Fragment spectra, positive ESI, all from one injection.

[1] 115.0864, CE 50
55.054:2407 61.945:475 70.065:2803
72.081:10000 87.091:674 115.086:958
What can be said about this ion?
Main product ions: 87.091 C4H11N2+, 72.081 C4H10N+, 70.065 C4H8N+, 55.054 C4H7+. Likely formula C5H10N2O ([M+H]+, ion C5H11N2O+). Estimated probability 0.90. The spectrum may be mixed. Observed at 14.3 min.

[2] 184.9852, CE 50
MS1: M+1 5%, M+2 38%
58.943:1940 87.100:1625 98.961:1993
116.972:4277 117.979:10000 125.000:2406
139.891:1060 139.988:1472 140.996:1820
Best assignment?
Likely inorganic or metal-containing ion. Estimated probability 0.80. Observed at 14.3 min.

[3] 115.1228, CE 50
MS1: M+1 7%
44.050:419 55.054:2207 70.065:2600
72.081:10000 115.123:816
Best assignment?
Fragment formulas: 72.081 C4H10N+, 70.065 C4H8N+, 55.054 C4H7+, 44.050 C2H6N+. Likely formula C6H14N2 ([M+H]+, ion C6H15N2+). Estimated probability 0.74. Observed at 14.3 min.
Chance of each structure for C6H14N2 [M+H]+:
2,4,5-trimethylimidazolidine, CC1NC(C)C(C)N1 (0.05)
2-methyl-1,3-diazepane, CC1NCCCCN1 (0.04)
N'-ethenylbutane-1,4-diamine, C=CNCCCCN (0.04)
2-(aziridin-1-yl)-2-methylpropan-1-amine, CC(C)(CN)N1CC1 (0.03)
not listed (0.84)

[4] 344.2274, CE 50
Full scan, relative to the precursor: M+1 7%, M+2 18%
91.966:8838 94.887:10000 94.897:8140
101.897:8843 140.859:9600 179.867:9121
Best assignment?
Ion formula probably C14H34NO8+. A better scan would help confirm this. Some main peaks are unassigned, so the spectrum may be mixed. Observed at 14.2 min.

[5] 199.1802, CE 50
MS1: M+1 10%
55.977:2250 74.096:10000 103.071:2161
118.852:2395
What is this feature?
Likely formula C11H22N2O ([M+H]+, ion C11H23N2O+). Estimated probability 0.72. Observed at 14.3 min.

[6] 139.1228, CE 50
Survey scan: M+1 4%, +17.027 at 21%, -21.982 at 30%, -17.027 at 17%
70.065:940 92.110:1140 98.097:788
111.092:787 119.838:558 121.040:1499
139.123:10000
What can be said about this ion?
Main product ions: 111.092 C6H11N2+, 98.097 C6H12N+, 70.065 C4H8N+. Ion formula C8H15N2+; adduct and structure open. Observed at 14.3 min.

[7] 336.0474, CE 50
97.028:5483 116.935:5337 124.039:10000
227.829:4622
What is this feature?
Likely nicotinate mononucleotide, O=C([O-])c1ccc[n+](C2OC(COP(=O)(O)O)C(O)C2O)c1 (C11H14NO9P, [M+H]+). Estimated probability 0.90. The spectrum may be mixed. Observed at 14.2 min.
Chance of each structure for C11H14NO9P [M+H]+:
nicotinate mononucleotide, O=C([O-])c1ccc[n+](C2OC(COP(=O)(O)O)C(O)C2O)c1 (0.90)
not listed (0.10)

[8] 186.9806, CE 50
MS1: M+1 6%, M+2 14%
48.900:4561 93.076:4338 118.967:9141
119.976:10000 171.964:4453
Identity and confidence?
Likely inorganic or metal-containing ion. Estimated probability 0.65. Observed at 14.3 min.

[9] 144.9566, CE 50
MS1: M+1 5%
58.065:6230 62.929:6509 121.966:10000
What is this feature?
Likely inorganic or metal-containing ion. Estimated probability 0.80. Observed at 14.3 min.

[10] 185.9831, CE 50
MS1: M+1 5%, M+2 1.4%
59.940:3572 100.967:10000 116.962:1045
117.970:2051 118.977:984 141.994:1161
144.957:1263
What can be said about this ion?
Likely inorganic or metal-containing ion. Estimated probability 0.80. Observed at 14.2 min.

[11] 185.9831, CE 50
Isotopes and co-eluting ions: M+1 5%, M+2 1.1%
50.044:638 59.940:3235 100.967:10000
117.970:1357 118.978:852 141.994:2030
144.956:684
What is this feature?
Likely inorganic or metal-containing ion. Estimated probability 0.80. Observed at 14.3 min.

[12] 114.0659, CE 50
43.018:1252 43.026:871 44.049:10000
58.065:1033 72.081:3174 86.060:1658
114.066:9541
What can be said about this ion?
Likely Creatinine, CN1CC(=O)NC1=N (C4H7N3O, [M+H]+). Likely class: Carboxylic acids and derivatives. Estimated probability 0.87. The spectrum may be mixed. Observed at 14.3 min.
Chance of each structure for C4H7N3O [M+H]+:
Creatinine, CN1CC(=O)NC1=N (0.87)
not listed (0.13)

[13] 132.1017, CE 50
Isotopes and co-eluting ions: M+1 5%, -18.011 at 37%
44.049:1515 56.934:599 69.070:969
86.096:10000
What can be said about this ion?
Fragment formulas: 86.096 C5H12N+, 69.070 C5H9+, 44.049 C2H6N+. [M+H]+ of C6H13NO2; probably Leucine, CC(C)CC(N)C(=O)O or a near isomer. Likely class: Carboxylic acids and derivatives. Estimated probability 0.82. Observed at 14.3 min.
Chance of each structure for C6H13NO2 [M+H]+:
Leucine, CC(C)CC(N)C(=O)O (0.82)
not listed (0.18)

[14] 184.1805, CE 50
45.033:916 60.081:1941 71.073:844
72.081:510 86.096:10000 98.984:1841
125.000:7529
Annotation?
Main product ions: 86.096 C5H12N+, 72.081 C4H10N+, 60.081 C3H10N+. Ion formula probably C10H22N3+. Estimated probability 0.84. The spectrum may be mixed. Observed at 14.2 min.

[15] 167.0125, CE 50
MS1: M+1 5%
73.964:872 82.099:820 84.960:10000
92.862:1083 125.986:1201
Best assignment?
Likely inorganic or metal-containing ion. Estimated probability 0.65. Observed at 14.3 min.

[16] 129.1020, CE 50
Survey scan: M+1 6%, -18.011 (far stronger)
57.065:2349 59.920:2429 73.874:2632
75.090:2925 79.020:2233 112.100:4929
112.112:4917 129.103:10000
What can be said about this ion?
Ion formula C6H13N2O+; adduct and structure open. A better scan would help confirm this. Observed at 14.2 min.

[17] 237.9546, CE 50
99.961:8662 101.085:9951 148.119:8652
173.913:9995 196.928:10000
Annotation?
Likely inorganic or metal-containing ion. Estimated probability 0.65. Observed at 14.3 min.

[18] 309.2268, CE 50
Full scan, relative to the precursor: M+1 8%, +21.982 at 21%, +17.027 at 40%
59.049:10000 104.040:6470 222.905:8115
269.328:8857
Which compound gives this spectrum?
Ion formula probably C15H33O6+. A better scan would help confirm this. Some main peaks are unassigned, so the spectrum may be mixed. Observed at 14.3 min.

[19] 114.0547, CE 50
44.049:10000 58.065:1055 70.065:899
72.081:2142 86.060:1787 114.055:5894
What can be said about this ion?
Ion formula C5H8NO2+; adduct and structure open. Estimated probability 1.00. The spectrum may be mixed. Observed at 14.3 min.
Chance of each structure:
N-acetylalanine, CC(=O)NC(C)C(=O)O as [M+H-H2O]+ (0.27)
1-methylpyrrole-2,4-diol, Cn1cc(O)cc1O as [M+H]+ (0.04)
not listed (0.69)

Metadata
Mass spectrometer: Thermo Orbitrap Exploris 240
Run type: pooled QC
This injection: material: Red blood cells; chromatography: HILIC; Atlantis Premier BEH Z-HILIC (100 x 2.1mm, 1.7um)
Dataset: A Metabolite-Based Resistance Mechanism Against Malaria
